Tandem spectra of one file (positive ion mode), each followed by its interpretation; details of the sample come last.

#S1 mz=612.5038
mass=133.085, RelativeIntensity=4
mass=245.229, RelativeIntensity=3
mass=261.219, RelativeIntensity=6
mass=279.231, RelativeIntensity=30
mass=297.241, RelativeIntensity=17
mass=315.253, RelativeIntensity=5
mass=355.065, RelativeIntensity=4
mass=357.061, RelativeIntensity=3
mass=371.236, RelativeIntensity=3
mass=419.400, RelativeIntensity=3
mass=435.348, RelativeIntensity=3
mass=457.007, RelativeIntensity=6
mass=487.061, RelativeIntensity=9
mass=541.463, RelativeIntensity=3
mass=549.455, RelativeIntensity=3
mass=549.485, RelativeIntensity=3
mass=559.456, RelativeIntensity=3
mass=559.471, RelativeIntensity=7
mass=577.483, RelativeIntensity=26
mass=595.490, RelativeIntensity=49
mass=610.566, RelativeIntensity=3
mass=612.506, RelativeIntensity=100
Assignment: Ion formula probably C33H66N5O5+. This scan alone may not settle the call. Eluted at 209 s.

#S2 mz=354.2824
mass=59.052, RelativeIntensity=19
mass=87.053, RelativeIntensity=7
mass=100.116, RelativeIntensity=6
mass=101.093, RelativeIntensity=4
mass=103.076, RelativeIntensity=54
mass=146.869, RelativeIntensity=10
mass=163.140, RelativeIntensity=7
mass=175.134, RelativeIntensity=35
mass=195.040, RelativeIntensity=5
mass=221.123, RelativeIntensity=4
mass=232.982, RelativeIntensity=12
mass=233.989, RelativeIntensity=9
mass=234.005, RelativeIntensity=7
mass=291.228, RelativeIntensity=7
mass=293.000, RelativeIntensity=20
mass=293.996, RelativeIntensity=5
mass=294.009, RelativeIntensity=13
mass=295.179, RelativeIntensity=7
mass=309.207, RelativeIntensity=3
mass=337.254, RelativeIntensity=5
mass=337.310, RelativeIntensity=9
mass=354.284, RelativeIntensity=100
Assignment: Ion formula probably C17H40NO6+. This scan alone may not settle the call. Eluted at 210 s.

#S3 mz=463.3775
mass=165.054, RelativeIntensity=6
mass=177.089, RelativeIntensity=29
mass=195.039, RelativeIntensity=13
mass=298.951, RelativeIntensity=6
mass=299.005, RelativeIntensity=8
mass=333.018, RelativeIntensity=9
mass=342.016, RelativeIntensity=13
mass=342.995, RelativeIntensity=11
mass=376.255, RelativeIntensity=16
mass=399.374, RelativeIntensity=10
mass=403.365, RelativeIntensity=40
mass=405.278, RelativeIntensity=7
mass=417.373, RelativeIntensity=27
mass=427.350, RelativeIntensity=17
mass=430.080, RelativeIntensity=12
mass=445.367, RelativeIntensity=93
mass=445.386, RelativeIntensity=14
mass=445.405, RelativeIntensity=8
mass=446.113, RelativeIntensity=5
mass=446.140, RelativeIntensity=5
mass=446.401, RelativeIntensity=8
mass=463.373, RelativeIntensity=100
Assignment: Precursor loses H2O to 445.367, CH2O2 to 417.373. Eluted at 210 s.

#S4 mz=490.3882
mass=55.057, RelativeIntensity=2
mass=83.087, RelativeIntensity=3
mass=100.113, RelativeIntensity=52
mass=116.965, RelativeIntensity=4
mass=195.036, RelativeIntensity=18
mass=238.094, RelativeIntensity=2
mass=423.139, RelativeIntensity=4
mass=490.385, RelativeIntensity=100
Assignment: Small ions: 100.113 C6H14N+, 83.087 C6H11+. Eluted at 211 s.

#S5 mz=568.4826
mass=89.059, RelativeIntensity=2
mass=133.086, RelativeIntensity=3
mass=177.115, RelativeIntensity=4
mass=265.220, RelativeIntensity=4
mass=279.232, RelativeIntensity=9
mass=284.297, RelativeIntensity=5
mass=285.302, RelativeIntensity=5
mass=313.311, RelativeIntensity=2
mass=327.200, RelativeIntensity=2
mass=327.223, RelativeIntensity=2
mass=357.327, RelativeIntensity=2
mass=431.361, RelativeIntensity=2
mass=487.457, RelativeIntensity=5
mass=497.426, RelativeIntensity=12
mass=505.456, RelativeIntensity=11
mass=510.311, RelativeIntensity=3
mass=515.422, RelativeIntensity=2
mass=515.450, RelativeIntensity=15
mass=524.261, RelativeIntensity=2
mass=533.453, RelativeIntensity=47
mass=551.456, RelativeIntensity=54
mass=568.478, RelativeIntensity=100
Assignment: Tentatively CCCCCCCCCCCCCCCCOCCOCCOCCOCCOCCOCCOCCO or a related isomer (C30H62O8, [M+NH4]+). Eluted at 211 s.

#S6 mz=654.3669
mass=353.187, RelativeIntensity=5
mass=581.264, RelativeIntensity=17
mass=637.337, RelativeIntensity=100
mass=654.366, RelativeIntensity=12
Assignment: Ranked ion formulas (unconfirmed): C41H47F3N3O+, score 0.09. Eluted at 211 s.

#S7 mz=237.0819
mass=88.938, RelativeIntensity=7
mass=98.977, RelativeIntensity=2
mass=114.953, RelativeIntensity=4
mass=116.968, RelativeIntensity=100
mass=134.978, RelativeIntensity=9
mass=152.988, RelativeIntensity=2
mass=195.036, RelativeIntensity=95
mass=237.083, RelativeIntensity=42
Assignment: Probably not a sample metabolite as such: calcium adduct ion, CaC8H21O3S+. Eluted at 215 s.

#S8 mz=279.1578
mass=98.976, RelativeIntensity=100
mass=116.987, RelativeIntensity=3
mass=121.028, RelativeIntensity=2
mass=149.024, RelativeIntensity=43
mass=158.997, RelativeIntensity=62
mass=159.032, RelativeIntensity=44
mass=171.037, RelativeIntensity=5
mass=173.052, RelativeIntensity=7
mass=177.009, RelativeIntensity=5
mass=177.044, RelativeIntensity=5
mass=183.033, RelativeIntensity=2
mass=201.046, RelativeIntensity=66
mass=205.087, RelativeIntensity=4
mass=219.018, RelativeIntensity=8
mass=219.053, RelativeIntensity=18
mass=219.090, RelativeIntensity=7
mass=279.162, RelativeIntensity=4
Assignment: Probably not a sample metabolite as such: calcium adduct ion, CaC10H27N2O4+. Eluted at 216 s.

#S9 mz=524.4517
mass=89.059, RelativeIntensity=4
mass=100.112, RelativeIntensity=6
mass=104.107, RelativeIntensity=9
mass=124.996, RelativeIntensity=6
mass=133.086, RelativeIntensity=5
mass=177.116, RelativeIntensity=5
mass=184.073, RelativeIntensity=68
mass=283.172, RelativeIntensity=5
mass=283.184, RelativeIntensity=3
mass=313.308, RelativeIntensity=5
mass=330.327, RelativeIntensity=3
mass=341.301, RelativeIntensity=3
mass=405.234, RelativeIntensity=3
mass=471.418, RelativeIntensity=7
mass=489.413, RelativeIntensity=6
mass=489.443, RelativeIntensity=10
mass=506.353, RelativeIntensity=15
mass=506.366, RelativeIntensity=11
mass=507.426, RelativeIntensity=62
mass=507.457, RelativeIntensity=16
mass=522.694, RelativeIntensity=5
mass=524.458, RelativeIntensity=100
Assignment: Precursor loses NH3 to 507.426. Small ions: 104.107 C5H14NO+, 100.112 C6H14N+, 89.059 C4H9O2+. Eluted at 216 s.

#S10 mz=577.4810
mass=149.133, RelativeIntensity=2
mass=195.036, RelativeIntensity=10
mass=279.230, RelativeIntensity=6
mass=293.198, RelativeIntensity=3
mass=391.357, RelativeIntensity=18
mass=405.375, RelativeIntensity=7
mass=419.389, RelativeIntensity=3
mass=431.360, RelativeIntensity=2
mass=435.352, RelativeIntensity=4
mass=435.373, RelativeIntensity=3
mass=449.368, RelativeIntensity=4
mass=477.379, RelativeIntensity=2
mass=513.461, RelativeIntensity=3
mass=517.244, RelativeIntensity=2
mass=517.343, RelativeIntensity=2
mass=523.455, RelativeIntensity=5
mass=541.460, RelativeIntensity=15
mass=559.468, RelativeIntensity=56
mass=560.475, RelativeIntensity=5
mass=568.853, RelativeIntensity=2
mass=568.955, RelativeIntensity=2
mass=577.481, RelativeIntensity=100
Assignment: Ion formula probably C36H65O5+. The call may need more than this one scan. Eluted at 219 s.

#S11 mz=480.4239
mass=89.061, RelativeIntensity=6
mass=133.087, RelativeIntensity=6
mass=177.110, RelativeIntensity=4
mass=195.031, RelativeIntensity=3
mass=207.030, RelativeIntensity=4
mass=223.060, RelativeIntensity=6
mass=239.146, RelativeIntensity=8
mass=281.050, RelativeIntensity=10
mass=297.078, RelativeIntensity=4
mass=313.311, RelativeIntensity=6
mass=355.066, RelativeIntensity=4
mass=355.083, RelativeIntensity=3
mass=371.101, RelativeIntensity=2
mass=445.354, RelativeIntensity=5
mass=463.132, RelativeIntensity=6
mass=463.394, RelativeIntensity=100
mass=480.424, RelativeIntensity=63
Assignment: Small ions: 133.087 C6H13O3+, 89.061 C4H9O2+. Eluted at 221 s.

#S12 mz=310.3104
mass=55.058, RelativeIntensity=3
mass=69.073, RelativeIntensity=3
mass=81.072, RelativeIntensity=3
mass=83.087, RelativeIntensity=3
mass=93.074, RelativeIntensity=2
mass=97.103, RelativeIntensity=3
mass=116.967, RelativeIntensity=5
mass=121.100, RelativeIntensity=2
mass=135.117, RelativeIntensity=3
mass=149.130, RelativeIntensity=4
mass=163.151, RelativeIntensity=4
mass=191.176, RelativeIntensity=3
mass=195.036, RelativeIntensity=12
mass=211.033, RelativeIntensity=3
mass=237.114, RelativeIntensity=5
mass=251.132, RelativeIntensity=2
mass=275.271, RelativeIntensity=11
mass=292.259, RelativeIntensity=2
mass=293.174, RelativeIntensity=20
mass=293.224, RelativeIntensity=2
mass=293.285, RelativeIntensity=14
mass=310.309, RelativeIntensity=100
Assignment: Ion formula probably C20H40NO+. Eluted at 223 s.

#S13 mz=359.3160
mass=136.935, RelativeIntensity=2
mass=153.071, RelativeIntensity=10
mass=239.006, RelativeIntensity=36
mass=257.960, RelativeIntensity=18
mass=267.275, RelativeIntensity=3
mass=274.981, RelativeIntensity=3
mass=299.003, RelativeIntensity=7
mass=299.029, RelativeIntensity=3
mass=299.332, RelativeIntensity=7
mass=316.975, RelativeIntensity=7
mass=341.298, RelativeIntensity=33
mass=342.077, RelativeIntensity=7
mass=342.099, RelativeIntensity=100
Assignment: The ion is C21H43O4+. This scan alone may not settle the call. Eluted at 228 s.

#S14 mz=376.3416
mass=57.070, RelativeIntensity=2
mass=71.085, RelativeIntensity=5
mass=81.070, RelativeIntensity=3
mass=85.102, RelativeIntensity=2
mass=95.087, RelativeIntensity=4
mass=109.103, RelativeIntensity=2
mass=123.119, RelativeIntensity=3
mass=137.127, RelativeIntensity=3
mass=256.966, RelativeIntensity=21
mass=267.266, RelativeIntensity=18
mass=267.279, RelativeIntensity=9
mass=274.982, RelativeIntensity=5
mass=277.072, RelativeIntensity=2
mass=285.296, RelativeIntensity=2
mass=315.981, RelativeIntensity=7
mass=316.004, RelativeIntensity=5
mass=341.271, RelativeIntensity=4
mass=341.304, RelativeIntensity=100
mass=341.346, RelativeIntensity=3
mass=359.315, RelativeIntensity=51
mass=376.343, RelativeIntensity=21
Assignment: Ion formula probably C21H46NO4+. This ion alone may not settle the call. Eluted at 228 s.
Fragment ions: 376.343 C21H46NO4+ (precursor) | 359.315 C21H43O4+ (loss of NH3) | 341.304 C21H41O3+ (loss of H2O + NH3) | 95.087 C7H11+

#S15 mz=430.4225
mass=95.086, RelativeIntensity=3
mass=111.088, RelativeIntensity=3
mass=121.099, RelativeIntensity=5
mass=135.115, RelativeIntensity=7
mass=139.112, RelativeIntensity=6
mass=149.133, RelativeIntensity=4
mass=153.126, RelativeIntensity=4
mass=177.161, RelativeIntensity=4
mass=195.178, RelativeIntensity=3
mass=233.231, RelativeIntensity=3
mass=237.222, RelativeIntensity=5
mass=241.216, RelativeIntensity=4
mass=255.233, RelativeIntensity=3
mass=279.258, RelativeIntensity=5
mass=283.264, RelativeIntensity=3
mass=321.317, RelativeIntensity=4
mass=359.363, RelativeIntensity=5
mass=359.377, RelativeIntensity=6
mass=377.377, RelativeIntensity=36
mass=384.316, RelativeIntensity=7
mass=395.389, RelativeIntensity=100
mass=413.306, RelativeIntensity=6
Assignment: Ranked ion formulas (unconfirmed): C26H56NO3+, score 0.11. Eluted at 228 s.

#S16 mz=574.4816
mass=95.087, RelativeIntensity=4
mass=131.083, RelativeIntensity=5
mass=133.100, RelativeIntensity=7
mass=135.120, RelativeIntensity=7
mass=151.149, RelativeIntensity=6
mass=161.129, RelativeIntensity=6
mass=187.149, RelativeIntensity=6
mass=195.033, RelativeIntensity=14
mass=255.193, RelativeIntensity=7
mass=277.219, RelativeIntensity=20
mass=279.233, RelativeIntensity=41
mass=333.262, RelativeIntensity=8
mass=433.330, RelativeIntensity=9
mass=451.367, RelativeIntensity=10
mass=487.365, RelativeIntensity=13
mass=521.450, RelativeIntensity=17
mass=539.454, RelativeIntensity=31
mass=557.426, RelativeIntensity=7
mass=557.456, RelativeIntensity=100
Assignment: Precursor loses NH3 to 557.456. Small ions: 151.149 C11H19+. Eluted at 229 s.

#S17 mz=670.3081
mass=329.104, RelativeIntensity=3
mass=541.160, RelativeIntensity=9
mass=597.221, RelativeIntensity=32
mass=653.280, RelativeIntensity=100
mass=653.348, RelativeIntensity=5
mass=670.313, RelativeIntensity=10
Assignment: Ranked ion formulas (unconfirmed): C32H48NO14+, score 0.30. Eluted at 229 s.

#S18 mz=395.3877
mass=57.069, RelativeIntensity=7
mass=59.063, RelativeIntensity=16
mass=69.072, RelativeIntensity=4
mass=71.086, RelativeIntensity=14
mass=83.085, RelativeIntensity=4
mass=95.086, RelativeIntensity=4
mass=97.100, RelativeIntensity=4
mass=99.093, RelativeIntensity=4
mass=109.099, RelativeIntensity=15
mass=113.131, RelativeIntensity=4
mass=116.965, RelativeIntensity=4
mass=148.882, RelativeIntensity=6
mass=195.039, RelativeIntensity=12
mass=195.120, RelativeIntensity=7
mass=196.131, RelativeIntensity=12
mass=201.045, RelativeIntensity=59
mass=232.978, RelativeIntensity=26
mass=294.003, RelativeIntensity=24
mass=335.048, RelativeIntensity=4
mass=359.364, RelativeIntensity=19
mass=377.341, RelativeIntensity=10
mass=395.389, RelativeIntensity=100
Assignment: Small ions: 99.093 C5H11N2+, 95.086 C7H11+, 83.085 C6H11+, 71.086 C5H11+, 57.069 C4H9+. Eluted at 230 s.

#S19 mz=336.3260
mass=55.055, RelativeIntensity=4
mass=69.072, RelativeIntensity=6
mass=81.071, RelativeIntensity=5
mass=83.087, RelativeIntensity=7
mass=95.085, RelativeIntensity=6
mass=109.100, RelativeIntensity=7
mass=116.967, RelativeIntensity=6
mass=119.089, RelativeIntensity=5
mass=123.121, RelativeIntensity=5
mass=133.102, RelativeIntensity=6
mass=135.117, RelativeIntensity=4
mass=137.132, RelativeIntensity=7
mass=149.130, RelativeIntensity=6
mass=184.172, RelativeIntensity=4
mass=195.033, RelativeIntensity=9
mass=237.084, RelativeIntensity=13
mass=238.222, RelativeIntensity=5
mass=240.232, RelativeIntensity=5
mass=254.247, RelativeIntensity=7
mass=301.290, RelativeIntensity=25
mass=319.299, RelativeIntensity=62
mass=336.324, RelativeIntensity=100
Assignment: Likely formula C22H41NO ([M+H]+, ion C22H42NO+). Eluted at 235 s.
Fragment ions: 336.324 C22H42NO+ (precursor) | 319.299 C22H39O+ (loss of NH3) | 301.290 C22H37+ (loss of H2O + NH3) | 254.247 C16H32NO+ (loss of C6H10) | 240.232 C15H30NO+ (loss of C7H12) | 137.132 C10H17+ (loss of C12H25NO) | 135.117 C10H15+ | 133.102 C10H13+ | 109.100 C8H13+ | 95.085 C7H11+ | 83.087 C6H11+ | 55.055 C4H7+

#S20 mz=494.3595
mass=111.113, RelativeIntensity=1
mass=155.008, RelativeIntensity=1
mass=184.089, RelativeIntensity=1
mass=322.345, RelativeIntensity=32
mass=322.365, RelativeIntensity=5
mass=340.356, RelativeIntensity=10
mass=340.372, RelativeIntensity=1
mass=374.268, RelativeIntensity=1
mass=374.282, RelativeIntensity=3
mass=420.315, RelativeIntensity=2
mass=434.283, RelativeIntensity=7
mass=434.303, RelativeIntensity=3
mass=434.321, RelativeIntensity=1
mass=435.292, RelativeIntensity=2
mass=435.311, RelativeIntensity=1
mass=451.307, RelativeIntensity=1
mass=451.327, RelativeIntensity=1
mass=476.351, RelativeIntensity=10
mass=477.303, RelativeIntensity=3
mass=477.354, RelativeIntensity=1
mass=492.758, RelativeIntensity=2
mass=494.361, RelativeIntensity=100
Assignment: The ion is C25H53NO6P+. Eluted at 236 s.

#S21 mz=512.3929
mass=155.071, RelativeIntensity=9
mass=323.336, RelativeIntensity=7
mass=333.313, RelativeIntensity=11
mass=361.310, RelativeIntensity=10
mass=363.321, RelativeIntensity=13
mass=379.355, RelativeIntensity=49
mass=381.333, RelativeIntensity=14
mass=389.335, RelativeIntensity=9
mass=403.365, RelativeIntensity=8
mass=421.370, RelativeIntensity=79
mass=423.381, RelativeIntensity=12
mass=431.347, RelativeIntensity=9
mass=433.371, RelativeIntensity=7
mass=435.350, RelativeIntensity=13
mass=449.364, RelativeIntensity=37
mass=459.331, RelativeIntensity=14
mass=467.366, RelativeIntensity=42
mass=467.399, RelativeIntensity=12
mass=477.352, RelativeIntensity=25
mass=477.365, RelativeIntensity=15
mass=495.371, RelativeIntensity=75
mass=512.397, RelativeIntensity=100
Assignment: Precursor loses NH3 to 495.371. Small ions: 155.071 C8H11O3+. Eluted at 236 s.

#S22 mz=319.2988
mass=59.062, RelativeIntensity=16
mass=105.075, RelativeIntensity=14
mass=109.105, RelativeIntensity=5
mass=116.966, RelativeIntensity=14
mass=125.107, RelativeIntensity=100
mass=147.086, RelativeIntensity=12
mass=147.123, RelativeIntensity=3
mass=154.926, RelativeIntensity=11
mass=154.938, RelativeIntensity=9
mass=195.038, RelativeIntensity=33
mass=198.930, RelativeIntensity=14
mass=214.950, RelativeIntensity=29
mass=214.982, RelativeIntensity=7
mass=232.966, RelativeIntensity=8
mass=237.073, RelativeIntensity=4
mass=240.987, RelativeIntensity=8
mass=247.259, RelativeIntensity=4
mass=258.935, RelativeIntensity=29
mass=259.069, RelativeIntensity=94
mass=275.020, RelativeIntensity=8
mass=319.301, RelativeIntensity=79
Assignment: Ion formula probably C22H39O+. This ion alone may not settle the call. Eluted at 239 s.

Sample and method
Organism or sample type: Homo sapiens
Study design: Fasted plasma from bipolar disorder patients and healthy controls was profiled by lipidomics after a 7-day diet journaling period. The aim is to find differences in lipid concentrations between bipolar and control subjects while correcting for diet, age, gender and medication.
Sample: method: positive mode QTOF; material: fasted plasma; clinical group: bipolar disorder (type I)
Title: Metabolomics Workbench ST000664 - GNPS - Nutritional Psychiatric Illness Studies
